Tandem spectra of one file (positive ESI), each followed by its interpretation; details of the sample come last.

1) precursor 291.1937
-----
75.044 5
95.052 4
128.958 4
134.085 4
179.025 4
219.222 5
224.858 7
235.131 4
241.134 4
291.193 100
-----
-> Ion formula probably C18H27O3+. A better scan would help confirm this. tR 4.7 min.

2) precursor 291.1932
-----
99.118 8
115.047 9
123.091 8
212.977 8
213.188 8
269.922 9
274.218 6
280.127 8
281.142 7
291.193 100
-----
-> Ion formula probably C18H27O3+. A better scan would help confirm this. tR 4.7 min.

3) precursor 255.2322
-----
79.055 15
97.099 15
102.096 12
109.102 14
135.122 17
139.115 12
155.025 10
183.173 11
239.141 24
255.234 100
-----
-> Formula: undetermined. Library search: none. tR 4.7 min.

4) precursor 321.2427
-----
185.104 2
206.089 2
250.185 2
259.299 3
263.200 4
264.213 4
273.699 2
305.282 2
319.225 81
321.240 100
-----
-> The ion is C20H33O3+. A better scan would help confirm this. tR 4.9 min.

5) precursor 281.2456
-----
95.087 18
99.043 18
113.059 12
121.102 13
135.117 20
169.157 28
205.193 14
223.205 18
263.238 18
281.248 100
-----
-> Ion formula probably C18H33O2+. A better scan would help confirm this. tR 4.9 min.

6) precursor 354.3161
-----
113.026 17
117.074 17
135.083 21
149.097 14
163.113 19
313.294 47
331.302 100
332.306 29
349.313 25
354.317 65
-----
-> Formula: undetermined. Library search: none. tR 4.9 min.

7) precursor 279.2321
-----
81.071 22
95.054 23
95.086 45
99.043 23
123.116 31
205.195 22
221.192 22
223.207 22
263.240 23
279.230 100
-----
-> The ion is C18H31O2+. A better scan would help confirm this. tR 4.8 min.

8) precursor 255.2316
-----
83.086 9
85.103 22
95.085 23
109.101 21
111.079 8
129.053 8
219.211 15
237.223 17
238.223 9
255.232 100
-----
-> The ion is C16H31O2+. A better scan would help confirm this. tR 4.9 min.

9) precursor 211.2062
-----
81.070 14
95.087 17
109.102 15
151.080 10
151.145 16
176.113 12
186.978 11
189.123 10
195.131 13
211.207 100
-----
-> Ion formula probably C14H27O+. tR 4.8 min.

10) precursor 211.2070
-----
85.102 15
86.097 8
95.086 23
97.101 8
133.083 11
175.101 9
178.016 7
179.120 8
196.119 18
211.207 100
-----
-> Small ions: 97.101 C7H13+, 95.086 C7H11+, 85.102 C6H13+. Formula: undetermined. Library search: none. tR 4.8 min.

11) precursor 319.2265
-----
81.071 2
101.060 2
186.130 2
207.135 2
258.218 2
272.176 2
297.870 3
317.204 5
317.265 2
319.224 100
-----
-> Small ions: 81.071 C6H9+. Formula: undetermined. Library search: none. tR 4.9 min.

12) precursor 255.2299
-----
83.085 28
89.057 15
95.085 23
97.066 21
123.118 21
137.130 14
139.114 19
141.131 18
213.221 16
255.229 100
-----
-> Ion formula probably C16H31O2+. A better scan would help confirm this. tR 4.8 min.

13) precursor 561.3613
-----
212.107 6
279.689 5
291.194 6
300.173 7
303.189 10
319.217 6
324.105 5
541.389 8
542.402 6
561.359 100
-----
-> Ion formula probably C27H54NaO10+. Another ion of the same compound would help confirm this. tR 4.8 min.

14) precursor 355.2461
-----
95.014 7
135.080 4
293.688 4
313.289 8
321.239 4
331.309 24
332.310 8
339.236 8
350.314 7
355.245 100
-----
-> Ion formula probably C18H36NaO5+. Another ion of the same compound would help confirm this. tR 4.8 min.

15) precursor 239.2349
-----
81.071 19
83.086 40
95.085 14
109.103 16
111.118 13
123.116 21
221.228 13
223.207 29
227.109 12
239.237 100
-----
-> Small ions: 123.116 C9H15+, 95.085 C7H11+. Formula: undetermined. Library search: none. tR 4.9 min.

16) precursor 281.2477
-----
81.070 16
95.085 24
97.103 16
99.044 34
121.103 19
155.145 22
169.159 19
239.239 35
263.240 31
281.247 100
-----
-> The ion is C18H33O2+. A better scan would help confirm this. tR 4.7 min.

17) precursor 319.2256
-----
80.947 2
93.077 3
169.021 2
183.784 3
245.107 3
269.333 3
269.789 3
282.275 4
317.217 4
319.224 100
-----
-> The ion is C20H31O3+. A better scan would help confirm this. tR 4.8 min.

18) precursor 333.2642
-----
81.069 18 [C6H9+]
121.100 26
123.116 21 [C9H15+]
135.118 24
187.132 27 [C10H19O3+ loss of C8H18O2]
201.146 20
203.130 16
279.231 100 [C18H31O2+ loss of 3 H2O]
280.232 15
297.242 26 [C18H33O3+ loss of 2 H2O]
-----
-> The ion is C18H37O5+. A better scan would help confirm this. Estimated probability 0.90. tR 4.8 min.
Chance of each structure for C18H36O5 [M+H]+: Isophloionolic acid, O=C(O)CCCCCCCC(O)C(O)CCCCCCCCO: 0.11; 9,10,12-trihydroxyoctadecanoic acid, CCCCCCC(O)CC(O)C(O)CCCCCCCC(=O)O: 0.04; 9,10,13-trihydroxystearic acid, CCCCCC(O)CCC(O)C(O)CCCCCCCC(=O)O: 0.03; none of these: 0.82

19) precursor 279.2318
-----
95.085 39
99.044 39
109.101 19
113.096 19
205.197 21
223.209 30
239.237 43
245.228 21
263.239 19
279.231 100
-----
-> The ion is C18H31O2+. tR 4.8 min.

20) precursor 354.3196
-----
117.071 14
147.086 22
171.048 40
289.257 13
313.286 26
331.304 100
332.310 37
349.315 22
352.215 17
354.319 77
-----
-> Formula: undetermined. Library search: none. tR 4.9 min.

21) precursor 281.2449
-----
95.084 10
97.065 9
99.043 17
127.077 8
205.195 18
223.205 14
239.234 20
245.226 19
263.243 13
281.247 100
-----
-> Mass differences fit C2H2O to 239.234. Formula: undetermined. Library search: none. tR 4.7 min.

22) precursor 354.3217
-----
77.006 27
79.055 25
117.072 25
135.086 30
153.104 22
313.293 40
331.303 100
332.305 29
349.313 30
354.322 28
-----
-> Formula: undetermined. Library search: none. tR 4.8 min.

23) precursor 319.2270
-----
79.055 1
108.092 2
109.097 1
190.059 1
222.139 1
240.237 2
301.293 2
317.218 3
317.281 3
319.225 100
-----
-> Ion formula probably C20H31O3+. tR 5.0 min.

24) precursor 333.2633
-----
81.072 14
109.104 18
123.116 14 [C9H15+]
127.111 25 [C8H15O+]
151.110 16
153.127 16 [C10H17O+ loss of C8H20O4]
261.223 23
279.231 100 [C18H31O2+ loss of 3 H2O]
280.236 23
297.241 32 [C18H33O3+ loss of 2 H2O]
-----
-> C18H37O5+; most likely C18H36O5 as [M+H]+. No structure assigned. A better scan would help confirm this. Estimated probability 0.76. tR 4.8 min.
Chance of each structure for C18H36O5 [M+H]+: Isophloionolic acid, O=C(O)CCCCCCCC(O)C(O)CCCCCCCCO: 0.13; 9,10,13-trihydroxystearic acid, CCCCCC(O)CCC(O)C(O)CCCCCCCC(=O)O: 0.05; 9,10,12-trihydroxyoctadecanoic acid, CCCCCCC(O)CC(O)C(O)CCCCCCCC(=O)O: 0.04; none of these: 0.78

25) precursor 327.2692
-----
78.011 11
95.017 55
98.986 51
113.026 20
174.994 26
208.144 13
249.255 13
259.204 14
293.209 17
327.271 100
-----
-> Formula: undetermined. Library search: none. tR 4.9 min.

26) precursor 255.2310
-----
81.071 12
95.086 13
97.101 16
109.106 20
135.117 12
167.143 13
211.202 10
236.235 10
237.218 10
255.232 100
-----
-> Ion formula probably C16H31O2+. tR 4.9 min.

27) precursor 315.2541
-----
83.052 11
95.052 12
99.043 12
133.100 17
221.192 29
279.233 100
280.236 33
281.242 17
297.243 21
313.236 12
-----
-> Ion formula probably C18H35O4+. tR 4.8 min.

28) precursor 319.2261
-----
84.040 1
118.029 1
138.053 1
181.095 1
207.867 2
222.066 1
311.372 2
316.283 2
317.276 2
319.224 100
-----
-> Ion formula probably C20H31O3+. tR 4.9 min.

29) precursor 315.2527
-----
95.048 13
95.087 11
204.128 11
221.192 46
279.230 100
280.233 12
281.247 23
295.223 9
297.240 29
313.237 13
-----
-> C18H35O4+; most likely C18H34O4 as [M+H]+. No structure assigned. tR 4.8 min.

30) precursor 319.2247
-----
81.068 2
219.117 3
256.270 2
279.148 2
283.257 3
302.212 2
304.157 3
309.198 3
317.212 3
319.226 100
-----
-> Ion formula probably C20H31O3+. A better scan would help confirm this. tR 4.8 min.

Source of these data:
Instrument: maXis
Study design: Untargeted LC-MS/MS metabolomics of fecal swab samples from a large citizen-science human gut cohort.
Run details: run type: blank
Project: AmericanGut3K dataset
